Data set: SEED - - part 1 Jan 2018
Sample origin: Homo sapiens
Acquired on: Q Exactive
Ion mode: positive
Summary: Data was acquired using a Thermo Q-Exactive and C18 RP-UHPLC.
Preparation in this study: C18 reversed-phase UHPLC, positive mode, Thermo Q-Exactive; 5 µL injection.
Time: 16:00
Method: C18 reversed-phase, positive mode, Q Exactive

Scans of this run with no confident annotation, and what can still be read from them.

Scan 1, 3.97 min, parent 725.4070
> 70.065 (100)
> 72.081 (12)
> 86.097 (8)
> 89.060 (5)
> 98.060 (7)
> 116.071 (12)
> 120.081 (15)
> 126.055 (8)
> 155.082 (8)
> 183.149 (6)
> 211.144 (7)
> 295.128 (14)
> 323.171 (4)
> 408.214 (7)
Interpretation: Fragments with one fitting formula: 155.082 C7H11N2O2+, 126.055 C6H8NO2+, 120.081 C8H10N+, 116.071 C5H10NO2+, 98.060 C5H8NO+, 86.097 C5H12N+, 72.081 C4H10N+, 70.065 C4H8N+. Often a marker: 120.081 (phenylalanine immonium), 70.065 (proline immonium); isomers are possible. Formula candidates: C33H61N2O15+ 0.16. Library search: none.

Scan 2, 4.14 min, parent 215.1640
> 69.070 (22) "C5H9+"
> 81.070 (44) "C6H9+"
> 83.086 (15) "C6H11+"
> 93.070 (16) "C7H9+"
> 95.085 (80) "C7H11+"
> 97.065 (18) "C6H9O+"
> 105.070 (22) "C8H9+"
> 119.085 (40) "C9H11+"
> 121.101 (15) "C9H13+"
> 133.101 (30) "C10H13+"
> 135.117 (23) "C10H15+"
> 137.132 (24) "C10H17+"
> 161.133 (100) "C12H17+"
> 179.143 (55) "C12H19O+"
Interpretation: C12H23O3+; most likely C12H22O3 as [M+H]+. No structure assigned.

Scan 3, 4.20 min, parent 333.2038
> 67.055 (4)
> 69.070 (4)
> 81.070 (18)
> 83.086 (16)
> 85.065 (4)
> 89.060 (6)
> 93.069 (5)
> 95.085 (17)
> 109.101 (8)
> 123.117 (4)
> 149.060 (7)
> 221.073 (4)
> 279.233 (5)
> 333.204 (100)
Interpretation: Fragments with one fitting formula: 123.117 C9H15+, 109.101 C8H13+, 95.085 C7H11+, 93.069 C7H9+, 89.060 C4H9O2+, 85.065 C5H9O+, 83.086 C6H11+, 81.070 C6H9+, 69.070 C5H9+, 67.055 C5H7+. Often a marker: 89.060 (polyethylene glycol unit); isomers are possible. Formula candidates: C18H30NaO4+ 0.17. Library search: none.

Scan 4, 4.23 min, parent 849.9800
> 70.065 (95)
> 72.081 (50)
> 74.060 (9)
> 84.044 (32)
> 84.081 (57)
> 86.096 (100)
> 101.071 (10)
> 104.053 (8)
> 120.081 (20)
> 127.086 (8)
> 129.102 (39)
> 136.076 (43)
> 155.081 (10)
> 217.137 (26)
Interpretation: Fragments with one fitting formula: 136.076 C8H10NO+, 129.102 C6H13N2O+, 120.081 C8H10N+, 101.071 C4H9N2O+, 86.096 C5H12N+, 84.081 C5H10N+, 84.044 C4H6NO+, 74.060 C3H8NO+, 72.081 C4H10N+, 70.065 C4H8N+. Often a marker: 136.076 (tyrosine immonium), 120.081 (phenylalanine immonium), 86.096 (leucine or isoleucine immonium); isomers are possible. Formula: undetermined. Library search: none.

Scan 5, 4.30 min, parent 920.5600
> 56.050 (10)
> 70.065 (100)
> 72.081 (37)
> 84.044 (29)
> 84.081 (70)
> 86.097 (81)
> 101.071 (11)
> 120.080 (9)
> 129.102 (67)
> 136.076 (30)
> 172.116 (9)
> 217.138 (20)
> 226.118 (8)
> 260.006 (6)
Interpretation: Fragments with one fitting formula: 136.076 C8H10NO+, 129.102 C6H13N2O+, 120.080 C8H10N+, 101.071 C4H9N2O+, 86.097 C5H12N+, 84.081 C5H10N+, 84.044 C4H6NO+, 72.081 C4H10N+, 70.065 C4H8N+, 56.050 C3H6N+. Often a marker: 136.076 (tyrosine immonium), 86.097 (leucine or isoleucine immonium), 84.081 (lysine or pipecolate immonium); isomers are possible. Formula: undetermined. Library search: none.

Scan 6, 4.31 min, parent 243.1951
> 67.055 (24) "C5H7+"
> 71.049 (34) "C4H7O+"
> 81.070 (52) "C6H9+"
> 83.086 (22) "C6H11+"
> 93.070 (23) "C7H9+"
> 95.086 (46) "C7H11+"
> 97.065 (53) "C6H9O+"
> 107.086 (28) "C8H11+"
> 109.101 (13) "C8H13+"
> 121.101 (23) "C9H13+"
> 163.148 (49) "C12H19+"
> 180.175 (39)
> 225.185 (51) "C14H25O2+"
> 226.180 (100)
Interpretation: Ion formula C14H27O3+; adduct and structure open.

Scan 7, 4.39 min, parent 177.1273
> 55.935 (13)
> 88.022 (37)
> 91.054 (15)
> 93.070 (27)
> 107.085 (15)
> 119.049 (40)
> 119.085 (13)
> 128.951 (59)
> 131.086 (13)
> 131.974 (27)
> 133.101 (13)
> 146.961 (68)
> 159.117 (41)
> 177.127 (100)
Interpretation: Ion formula C12H17O+; adduct and structure open.

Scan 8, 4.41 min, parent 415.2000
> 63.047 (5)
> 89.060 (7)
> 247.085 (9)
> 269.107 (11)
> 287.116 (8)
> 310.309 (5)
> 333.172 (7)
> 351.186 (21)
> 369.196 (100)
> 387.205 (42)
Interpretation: Neutral losses: CO to 387.205, CH2O2 to 369.196. Fragments with one fitting formula: 89.060 C4H9O2+. Formula candidates: C18H31N4O5S+ 0.19. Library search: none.

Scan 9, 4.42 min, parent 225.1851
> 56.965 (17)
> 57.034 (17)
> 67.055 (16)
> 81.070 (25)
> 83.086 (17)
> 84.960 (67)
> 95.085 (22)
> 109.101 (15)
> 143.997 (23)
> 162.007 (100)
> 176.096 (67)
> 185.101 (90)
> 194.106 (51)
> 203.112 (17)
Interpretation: Best ion formula, uncertain: C14H25O2+. The call may need more than this one scan. Some main peaks are unassigned, so the spectrum may be mixed.

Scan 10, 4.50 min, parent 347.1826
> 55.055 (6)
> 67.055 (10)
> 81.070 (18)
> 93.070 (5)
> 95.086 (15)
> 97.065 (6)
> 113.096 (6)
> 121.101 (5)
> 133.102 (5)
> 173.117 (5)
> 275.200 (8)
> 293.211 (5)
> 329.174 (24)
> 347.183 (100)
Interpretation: Fragments with one fitting formula: 173.117 C9H17O3+, 133.102 C10H13+, 121.101 C9H13+, 113.096 C7H13O+, 95.086 C7H11+, 93.070 C7H9+, 81.070 C6H9+, 67.055 C5H7+, 55.055 C4H7+. Formula: undetermined. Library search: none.

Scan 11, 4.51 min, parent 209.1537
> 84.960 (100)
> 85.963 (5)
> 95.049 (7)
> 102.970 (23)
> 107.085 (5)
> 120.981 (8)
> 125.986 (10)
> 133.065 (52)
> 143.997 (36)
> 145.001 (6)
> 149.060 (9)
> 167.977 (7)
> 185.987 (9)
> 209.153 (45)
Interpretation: Best ion formula, uncertain: C13H21O2+. This ion alone may not settle the call. Some main peaks are unassigned, so the spectrum may be mixed.

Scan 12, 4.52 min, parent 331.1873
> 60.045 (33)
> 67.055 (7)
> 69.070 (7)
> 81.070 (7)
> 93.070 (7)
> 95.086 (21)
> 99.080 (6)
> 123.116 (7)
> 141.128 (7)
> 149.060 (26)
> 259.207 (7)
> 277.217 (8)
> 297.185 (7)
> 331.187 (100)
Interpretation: Fragments with one fitting formula: 141.128 C9H17O+, 123.116 C9H15+, 95.086 C7H11+, 93.070 C7H9+, 81.070 C6H9+, 69.070 C5H9+, 67.055 C5H7+, 60.045 C2H6NO+. Formula: undetermined. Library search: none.

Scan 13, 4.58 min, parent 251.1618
> 59.050 (11) "C3H7O+"
> 81.070 (22) "C6H9+"
> 86.984 (5)
> 93.070 (7) "C7H9+"
> 95.086 (9) "C7H11+"
> 109.101 (9) "C8H13+"
> 119.085 (8) "C9H11+"
> 135.117 (7) "C10H15+"
> 156.899 (7)
> 159.117 (8) "C12H15+"
> 227.801 (6)
> 251.162 (100) "C13H24NaO3+ precursor"
Interpretation: Best ion formula, uncertain: C13H24NaO3+. This ion alone may not settle the call.

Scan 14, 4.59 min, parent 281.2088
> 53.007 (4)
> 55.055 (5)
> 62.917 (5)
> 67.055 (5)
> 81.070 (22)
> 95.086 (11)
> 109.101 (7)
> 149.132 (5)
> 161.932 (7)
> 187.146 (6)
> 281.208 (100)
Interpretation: Fragments with one fitting formula: 81.070 C6H9+, 67.055 C5H7+, 55.055 C4H7+. Formula: undetermined. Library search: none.

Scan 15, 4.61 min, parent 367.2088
> 53.999 (5)
> 81.070 (6) "C6H9+"
> 85.028 (6) "C4H5O2+"
> 95.049 (6) "C6H7O+"
> 99.044 (13) "C5H7O2+"
> 109.101 (8) "C8H13+"
> 123.041 (8) "C5H8NaO2+"
> 125.868 (6)
> 155.070 (44) "C8H11O3+"
> 155.144 (8)
> 367.209 (100) "C18H32NaO6+ precursor"
Interpretation: Best ion formula, uncertain: C18H32NaO6+.

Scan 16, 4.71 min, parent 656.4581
> 73.029 (9) "C3H5O2+"
> 81.949 (6)
> 87.044 (9) "C4H7O2+"
> 89.060 (67) "C4H9O2+"
> 133.086 (22) "C6H13O3+"
> 199.133 (100) "C11H19O3+"
> 239.164 (49) "C14H23O3+"
> 321.241 (39) "C20H33O3+"
> 339.252 (12) "C20H35O4+"
> 386.908 (7)
> 532.119 (6)
> 629.220 (6)
Interpretation: Best ion formula, uncertain: C32H66NO12+. The call may need more than this one scan.
Ranked candidates for C32H62O12 [M+NH4]+: CCCCCCCC(=O)OCCOCCOCCOCCOCCOCCOCCOCCOCCOC(=O)CCCCC 0.22 | CCCCCC(=O)OCCOCCOCCOCCOCCOCCOCCOCCOCCOC(=O)C(CC)CCCC 0.09 | none of these 0.69

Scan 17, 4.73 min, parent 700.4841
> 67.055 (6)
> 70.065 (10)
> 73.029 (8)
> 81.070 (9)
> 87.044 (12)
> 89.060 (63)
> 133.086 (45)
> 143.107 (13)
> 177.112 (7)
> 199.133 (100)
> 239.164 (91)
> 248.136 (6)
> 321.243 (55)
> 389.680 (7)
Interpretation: Formula candidates: C34H70NO13+ 0.67. Assuming C34H70NO13+: fragment formulas: 321.243 C20H33O3+, 239.164 C14H23O3+, 199.133 C11H19O3+, 177.112 C8H17O4+, 143.107 C8H15O2+, 133.086 C6H13O3+, 89.060 C4H9O2+, 87.044 C4H7O2+, 81.070 C6H9+, 73.029 C3H5O2+, 67.055 C5H7+. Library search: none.

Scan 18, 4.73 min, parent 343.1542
> 55.054 (5) "C4H7+"
> 69.070 (7) "C5H9+"
> 70.985 (6)
> 105.033 (70) "C7H5O+"
> 163.076 (100) "C10H11O2+"
Interpretation: [M+H]+ of C20H22O5; best candidate, uncertain: Di(propylene glycol) dibenzoate, CC(COCC(C)OC(=O)c1ccccc1)OC(=O)c1ccccc1.
Ranked candidates for C20H22O5 [M+H]+: Di(propylene glycol) dibenzoate, CC(COCC(C)OC(=O)c1ccccc1)OC(=O)c1ccccc1 0.60 | 3-(3-benzoyloxypropoxy)propyl benzoate, O=C(OCCCOCCCOC(=O)c1ccccc1)c1ccccc1 0.16 | 2-(2-benzoyloxypropoxy)propyl benzoate, CC(COC(=O)c1ccccc1)OCC(C)OC(=O)c1ccccc1 0.11 | 3-(2-benzoyloxypropoxy)propyl benzoate, CC(COCCCOC(=O)c1ccccc1)OC(=O)c1ccccc1 0.08 | none of these 0.05

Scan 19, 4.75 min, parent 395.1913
> 71.049 (5) "C4H7O+"
> 81.034 (5) "C5H5O+"
> 90.017 (5)
> 95.049 (22) "C6H7O+"
> 99.044 (27) "C5H7O2+"
> 125.060 (8) "C7H9O2+"
> 127.075 (9) "C7H11O2+"
> 142.962 (5)
> 147.929 (5)
> 155.070 (100) "C8H11O3+"
> 173.080 (9) "C8H13O4+"
> 287.279 (5)
> 316.194 (5)
> 319.336 (5)
Interpretation: C17H31O10+; most likely C17H30O10 as [M+H]+. No structure assigned.
Ranked candidates for C17H30O10 [M+H]+: COCC1OC(OC2C3COC(O3)C(OC)C2OC)C(OC)C(OC)C1O (in silico) 0.10 | COCC1OC(OC2C3COC(O3)C(O)C2OC)C(OC)C(OC)C1OC (in silico) 0.03 | COCC1OC(OC2C=C(OC)C(O)OC2CO)C(OC)C(OC)C1OC 0.03 | COCC1OC(OC2C3COC(O3)C(OC)C2OC)C(O)C(OC)C1OC (in silico) 0.03 | none of these 0.81

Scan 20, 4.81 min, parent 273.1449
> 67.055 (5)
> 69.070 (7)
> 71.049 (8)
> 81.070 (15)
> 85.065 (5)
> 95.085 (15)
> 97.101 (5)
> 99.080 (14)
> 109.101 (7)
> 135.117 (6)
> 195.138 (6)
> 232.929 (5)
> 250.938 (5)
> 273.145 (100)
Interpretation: Fragments with one fitting formula: 135.117 C10H15+, 109.101 C8H13+, 99.080 C6H11O+, 97.101 C7H13+, 95.085 C7H11+, 85.065 C5H9O+, 81.070 C6H9+, 71.049 C4H7O+, 69.070 C5H9+, 67.055 C5H7+. Formula candidates: C12H21N2O5+ 0.13. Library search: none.

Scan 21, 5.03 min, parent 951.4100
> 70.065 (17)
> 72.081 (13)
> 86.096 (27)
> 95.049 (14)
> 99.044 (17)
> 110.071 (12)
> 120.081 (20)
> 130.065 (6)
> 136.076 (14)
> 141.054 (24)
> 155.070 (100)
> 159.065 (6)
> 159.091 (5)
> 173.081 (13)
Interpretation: Fragments with one fitting formula: 159.091 C10H11N2+, 155.070 C8H11O3+, 141.054 C7H9O3+, 136.076 C8H10NO+, 130.065 C9H8N+, 120.081 C8H10N+, 110.071 C5H8N3+, 99.044 C5H7O2+, 95.049 C6H7O+, 86.096 C5H12N+, 72.081 C4H10N+, 70.065 C4H8N+. Often a marker: 120.081 (phenylalanine immonium), 86.096 (leucine or isoleucine immonium), 70.065 (proline immonium); isomers are possible. Formula: undetermined. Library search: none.

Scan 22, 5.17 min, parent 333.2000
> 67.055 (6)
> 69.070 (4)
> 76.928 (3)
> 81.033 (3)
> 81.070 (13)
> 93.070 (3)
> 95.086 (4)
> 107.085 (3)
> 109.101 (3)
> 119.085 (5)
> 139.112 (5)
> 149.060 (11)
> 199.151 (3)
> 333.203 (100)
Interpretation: Fragments with one fitting formula: 139.112 C9H15O+, 119.085 C9H11+, 109.101 C8H13+, 107.085 C8H11+, 95.086 C7H11+, 93.070 C7H9+, 81.070 C6H9+, 81.033 C5H5O+, 69.070 C5H9+, 67.055 C5H7+. Formula: undetermined. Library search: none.

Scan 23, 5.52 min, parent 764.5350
> 57.070 (22) "C4H9+"
> 71.086 (40) "C5H11+"
> 73.065 (5) "C4H9O+"
> 87.044 (14) "C4H7O2+"
> 89.060 (100) "C4H9O2+"
> 99.044 (7) "C5H7O2+"
> 111.044 (4) "C6H7O2+"
> 117.091 (4) "C6H13O2+"
> 133.086 (39) "C6H13O3+"
> 141.055 (14) "C7H9O3+"
> 155.070 (62) "C8H11O3+"
> 177.113 (7) "C8H17O4+"
> 201.185 (5) "C12H25O2+"
> 447.346 (4)
Interpretation: C36H78NO15+; most likely C36H74O15 as [M+NH4]+. No structure assigned.
Ranked candidates for C36H74O15 [M+NH4]+: CCCCCCCCOCCOCCOCCOCCOCCOCCOCCOCCOCCOCCOCCOCCOCCOCCO 0.29 | none of these 0.71

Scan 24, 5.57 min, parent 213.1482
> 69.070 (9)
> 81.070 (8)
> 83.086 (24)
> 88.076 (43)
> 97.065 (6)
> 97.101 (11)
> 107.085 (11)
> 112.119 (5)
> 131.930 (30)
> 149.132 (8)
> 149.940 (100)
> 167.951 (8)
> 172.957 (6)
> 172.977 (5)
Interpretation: Ion formula C12H21O3+; adduct and structure open. Some main peaks are unassigned, so the spectrum may be mixed.

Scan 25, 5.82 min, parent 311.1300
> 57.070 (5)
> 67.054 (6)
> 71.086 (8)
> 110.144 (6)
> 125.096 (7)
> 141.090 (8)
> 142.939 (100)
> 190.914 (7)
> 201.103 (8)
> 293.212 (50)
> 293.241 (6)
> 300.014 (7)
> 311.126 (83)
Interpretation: Fragments with one fitting formula: 125.096 C8H13O+, 71.086 C5H11+, 67.054 C5H7+, 57.070 C4H9+. Formula: undetermined. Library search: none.

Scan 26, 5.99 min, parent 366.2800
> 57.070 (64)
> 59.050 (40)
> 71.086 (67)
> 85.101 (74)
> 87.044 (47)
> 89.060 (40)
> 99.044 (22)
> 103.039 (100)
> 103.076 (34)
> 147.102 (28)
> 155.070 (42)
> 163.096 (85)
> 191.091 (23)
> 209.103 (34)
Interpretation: Fragments with one fitting formula: 147.102 C7H15O3+, 103.076 C5H11O2+, 103.039 C4H7O3+, 99.044 C5H7O2+, 89.060 C4H9O2+, 87.044 C4H7O2+, 85.101 C6H13+, 71.086 C5H11+, 59.050 C3H7O+, 57.070 C4H9+. Often a marker: 89.060 (polyethylene glycol unit); isomers are possible. Formula: undetermined. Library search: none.

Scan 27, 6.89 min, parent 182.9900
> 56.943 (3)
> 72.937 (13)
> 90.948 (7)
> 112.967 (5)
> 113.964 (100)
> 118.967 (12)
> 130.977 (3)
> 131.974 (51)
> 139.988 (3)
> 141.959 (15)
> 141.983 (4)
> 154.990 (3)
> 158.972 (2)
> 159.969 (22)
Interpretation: Likely inorganic or metal-containing ion.

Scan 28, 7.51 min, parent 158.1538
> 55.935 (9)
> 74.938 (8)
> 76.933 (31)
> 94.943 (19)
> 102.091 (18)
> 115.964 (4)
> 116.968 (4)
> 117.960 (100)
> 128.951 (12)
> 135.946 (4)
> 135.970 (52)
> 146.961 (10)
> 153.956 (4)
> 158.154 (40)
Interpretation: Best ion formula, uncertain: C9H20NO+. Some main peaks are unassigned, so the spectrum may be mixed.

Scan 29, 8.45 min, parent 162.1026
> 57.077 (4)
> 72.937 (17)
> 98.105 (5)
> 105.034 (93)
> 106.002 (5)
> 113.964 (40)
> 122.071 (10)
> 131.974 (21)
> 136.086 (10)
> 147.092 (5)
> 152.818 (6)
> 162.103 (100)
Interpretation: Ion formula C9H12N3+; adduct and structure open. A better scan would help confirm this.
